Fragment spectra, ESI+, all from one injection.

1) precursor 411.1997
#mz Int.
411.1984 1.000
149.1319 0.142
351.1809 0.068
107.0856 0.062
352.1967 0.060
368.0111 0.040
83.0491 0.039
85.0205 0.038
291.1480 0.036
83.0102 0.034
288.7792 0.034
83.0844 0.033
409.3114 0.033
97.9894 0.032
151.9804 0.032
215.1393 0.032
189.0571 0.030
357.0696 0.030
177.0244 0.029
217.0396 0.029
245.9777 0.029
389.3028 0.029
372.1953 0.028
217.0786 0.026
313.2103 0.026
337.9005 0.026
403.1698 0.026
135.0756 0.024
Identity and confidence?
Tentative composition C19H32NaO8+. A better scan would help confirm this. RT = 321 s

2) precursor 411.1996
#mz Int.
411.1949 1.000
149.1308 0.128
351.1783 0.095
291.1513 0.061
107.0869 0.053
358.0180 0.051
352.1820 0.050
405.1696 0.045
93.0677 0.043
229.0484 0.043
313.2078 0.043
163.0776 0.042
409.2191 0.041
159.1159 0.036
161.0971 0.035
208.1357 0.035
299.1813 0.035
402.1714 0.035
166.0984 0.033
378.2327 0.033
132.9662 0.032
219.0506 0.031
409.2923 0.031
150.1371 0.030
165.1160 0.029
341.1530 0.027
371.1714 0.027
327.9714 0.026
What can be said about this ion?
Mass differences fit C2H4O2 to 351.1783. By mass alone: 159.1159 C12H15+. No formula scored well. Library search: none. RT = 322 s

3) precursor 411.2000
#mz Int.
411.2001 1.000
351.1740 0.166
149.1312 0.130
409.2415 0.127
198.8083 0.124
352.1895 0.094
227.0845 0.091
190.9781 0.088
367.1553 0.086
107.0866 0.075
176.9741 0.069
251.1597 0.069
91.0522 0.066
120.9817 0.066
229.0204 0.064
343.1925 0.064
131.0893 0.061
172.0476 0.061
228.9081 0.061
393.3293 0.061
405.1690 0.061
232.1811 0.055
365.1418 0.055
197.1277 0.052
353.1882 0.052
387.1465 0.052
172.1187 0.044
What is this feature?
Tentative composition C19H32NaO8+. A better scan would help confirm this. RT = 323 s

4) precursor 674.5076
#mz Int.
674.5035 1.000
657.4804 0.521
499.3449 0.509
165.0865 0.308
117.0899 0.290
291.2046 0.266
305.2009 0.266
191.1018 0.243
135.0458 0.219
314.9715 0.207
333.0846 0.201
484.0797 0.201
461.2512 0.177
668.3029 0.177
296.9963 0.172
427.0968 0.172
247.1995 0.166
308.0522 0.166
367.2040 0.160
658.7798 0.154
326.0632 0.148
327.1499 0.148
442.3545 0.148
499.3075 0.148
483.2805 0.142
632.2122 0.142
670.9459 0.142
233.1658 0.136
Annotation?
Tentative composition C33H72NO12+. A better scan would help confirm this. RT = 326 s

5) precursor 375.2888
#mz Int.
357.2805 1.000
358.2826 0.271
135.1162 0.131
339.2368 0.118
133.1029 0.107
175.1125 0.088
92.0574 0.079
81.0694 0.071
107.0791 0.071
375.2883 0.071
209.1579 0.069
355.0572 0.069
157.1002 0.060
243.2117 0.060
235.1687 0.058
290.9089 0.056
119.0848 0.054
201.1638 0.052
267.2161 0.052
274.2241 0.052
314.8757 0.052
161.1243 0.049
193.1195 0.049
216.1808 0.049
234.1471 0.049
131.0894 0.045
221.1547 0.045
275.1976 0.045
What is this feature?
Likely formula C24H38O3 ([M+H]+, ion C24H39O3+). RT = 327 s

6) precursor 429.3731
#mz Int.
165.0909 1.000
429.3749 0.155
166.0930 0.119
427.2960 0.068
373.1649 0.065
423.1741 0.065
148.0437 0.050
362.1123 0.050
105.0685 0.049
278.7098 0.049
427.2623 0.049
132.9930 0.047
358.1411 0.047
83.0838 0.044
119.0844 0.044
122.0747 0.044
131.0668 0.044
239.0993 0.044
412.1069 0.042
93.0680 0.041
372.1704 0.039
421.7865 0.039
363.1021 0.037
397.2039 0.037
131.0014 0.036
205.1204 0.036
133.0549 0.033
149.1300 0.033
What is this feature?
Tentative composition C29H49O2+. RT = 334 s.
Fragment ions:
m/z 429.3749 C29H49O2+ (precursor)
m/z 165.0909 C10H13O2+
m/z 119.0844 C9H11+

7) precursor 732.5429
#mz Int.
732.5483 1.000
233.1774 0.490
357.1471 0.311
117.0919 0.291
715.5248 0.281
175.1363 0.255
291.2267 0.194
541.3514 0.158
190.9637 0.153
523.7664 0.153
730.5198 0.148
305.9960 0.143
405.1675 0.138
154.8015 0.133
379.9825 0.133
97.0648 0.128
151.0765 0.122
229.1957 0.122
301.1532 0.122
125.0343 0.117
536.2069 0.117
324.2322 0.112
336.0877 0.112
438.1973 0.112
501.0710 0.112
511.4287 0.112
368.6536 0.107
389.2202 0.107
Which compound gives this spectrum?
Tentative composition C36H78NO13+. A better scan would help confirm this. RT = 340 s

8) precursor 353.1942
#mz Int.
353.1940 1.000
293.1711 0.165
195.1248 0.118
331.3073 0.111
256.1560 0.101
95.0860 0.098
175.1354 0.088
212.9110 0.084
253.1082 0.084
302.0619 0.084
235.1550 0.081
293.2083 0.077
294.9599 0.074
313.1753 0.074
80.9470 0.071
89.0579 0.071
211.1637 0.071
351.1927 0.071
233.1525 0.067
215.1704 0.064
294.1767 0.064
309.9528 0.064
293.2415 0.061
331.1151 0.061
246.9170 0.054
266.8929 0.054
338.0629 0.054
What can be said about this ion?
Tentative composition C17H30NaO6+. A better scan would help confirm this. RT = 341 s

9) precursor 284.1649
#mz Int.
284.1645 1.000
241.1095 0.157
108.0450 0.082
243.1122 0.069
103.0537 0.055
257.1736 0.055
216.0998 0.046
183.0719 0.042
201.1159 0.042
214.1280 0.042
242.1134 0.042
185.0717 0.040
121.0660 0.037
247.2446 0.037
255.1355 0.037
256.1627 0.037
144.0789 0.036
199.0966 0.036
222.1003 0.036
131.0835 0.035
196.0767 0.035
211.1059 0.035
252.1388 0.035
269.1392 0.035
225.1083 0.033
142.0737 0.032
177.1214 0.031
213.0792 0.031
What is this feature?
Likely formula C18H21NO2 ([M+H]+, ion C18H22NO2+). RT = 342 s

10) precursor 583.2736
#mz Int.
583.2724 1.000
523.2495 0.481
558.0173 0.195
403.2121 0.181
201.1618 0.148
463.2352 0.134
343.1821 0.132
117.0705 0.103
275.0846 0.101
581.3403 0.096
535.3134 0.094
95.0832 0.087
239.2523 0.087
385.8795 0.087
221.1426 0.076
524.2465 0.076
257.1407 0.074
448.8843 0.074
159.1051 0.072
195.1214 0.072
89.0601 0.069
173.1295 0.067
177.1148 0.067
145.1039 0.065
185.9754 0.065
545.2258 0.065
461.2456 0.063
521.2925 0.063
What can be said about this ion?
Tentative composition C27H44NaO12+. A better scan would help confirm this. RT = 342 s

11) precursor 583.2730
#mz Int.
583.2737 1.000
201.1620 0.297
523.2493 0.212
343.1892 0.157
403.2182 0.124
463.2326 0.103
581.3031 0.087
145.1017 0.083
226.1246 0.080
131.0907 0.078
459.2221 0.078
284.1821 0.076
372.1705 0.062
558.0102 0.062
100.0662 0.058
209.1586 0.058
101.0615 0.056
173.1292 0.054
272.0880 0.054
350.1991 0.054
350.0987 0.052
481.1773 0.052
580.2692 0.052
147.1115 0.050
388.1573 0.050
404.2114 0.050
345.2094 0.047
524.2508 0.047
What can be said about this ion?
Tentative composition C27H44NaO12+. A better scan would help confirm this. RT = 343 s

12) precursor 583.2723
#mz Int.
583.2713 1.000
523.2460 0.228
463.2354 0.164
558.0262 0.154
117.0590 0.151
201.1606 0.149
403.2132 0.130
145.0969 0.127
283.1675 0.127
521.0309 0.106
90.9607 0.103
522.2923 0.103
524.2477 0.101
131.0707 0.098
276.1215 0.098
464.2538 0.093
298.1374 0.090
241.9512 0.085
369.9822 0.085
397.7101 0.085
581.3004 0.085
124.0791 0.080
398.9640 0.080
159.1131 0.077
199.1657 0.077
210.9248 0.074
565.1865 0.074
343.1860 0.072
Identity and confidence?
Tentative composition C27H44NaO12+. A better scan would help confirm this. RT = 343 s

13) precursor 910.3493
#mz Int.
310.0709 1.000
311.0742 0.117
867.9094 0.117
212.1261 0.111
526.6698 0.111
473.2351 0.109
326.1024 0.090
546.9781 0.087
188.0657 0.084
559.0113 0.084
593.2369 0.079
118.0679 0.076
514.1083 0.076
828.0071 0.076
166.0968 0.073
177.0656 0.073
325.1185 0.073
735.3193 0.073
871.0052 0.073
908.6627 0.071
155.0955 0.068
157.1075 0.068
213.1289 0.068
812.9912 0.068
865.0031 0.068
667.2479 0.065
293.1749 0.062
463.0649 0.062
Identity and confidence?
By mass alone: 166.0968 C8H12N3O+, 157.1075 C6H13N4O+. No formula scored well. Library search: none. RT = 346 s

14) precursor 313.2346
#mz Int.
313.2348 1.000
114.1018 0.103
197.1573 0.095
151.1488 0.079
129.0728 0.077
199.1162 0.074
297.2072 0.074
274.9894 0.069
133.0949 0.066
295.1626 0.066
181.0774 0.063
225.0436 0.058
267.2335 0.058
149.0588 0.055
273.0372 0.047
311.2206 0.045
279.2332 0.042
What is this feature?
Tentative composition C16H34NaO4+. This ion alone may not settle the call. RT = 346 s

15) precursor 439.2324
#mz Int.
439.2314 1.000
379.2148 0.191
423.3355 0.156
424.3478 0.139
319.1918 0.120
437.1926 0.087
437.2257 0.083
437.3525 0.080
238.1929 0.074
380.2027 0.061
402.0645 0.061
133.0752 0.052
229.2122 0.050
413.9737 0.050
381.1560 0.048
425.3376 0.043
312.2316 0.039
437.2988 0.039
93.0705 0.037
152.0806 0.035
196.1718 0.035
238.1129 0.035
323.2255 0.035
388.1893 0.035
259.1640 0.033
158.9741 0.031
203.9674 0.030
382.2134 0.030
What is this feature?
Tentative composition C21H36NaO8+. A better scan would help confirm this. RT = 348 s

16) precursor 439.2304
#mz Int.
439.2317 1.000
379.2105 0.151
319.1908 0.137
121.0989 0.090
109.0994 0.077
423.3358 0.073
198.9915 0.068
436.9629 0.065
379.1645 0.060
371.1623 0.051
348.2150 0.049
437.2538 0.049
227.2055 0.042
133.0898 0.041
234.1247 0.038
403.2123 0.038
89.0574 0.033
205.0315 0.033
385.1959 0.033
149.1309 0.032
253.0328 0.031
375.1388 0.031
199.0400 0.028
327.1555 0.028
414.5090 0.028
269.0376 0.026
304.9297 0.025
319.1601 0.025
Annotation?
Tentative composition C21H36NaO8+. RT = 349 s

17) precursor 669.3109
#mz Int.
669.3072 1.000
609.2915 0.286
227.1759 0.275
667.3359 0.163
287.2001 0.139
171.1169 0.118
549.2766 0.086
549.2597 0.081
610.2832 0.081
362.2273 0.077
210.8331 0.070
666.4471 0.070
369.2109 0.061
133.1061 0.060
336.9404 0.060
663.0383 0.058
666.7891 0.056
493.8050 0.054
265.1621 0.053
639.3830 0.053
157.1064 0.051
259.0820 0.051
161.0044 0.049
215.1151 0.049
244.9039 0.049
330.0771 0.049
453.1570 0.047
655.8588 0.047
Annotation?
Tentative composition C31H50NaO14+. A better scan would help confirm this. RT = 351 s

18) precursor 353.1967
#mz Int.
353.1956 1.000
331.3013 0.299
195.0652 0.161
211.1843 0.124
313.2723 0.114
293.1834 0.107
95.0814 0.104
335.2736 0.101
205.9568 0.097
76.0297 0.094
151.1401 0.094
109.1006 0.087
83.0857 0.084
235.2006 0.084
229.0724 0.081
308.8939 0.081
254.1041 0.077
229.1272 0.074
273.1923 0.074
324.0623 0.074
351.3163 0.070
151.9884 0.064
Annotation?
Tentative composition C19H29O6+. A better scan would help confirm this. RT = 352 s

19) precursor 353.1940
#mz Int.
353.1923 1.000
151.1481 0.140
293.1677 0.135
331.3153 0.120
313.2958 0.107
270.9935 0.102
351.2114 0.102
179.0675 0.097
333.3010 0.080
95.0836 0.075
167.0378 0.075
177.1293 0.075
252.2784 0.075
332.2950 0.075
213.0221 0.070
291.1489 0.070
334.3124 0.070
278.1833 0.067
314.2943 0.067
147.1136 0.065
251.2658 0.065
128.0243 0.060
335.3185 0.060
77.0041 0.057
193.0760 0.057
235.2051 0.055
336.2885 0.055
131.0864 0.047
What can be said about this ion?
Tentative composition C17H30NaO6+. A better scan would help confirm this. RT = 352 s

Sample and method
Species: Homo sapiens
MS platform: maXis
Study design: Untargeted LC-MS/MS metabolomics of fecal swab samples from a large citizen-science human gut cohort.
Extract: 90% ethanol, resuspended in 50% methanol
Material: feces
Clinical group: unhealthy (not otherwise specified)
Title: AmericanGut3K dataset
Repository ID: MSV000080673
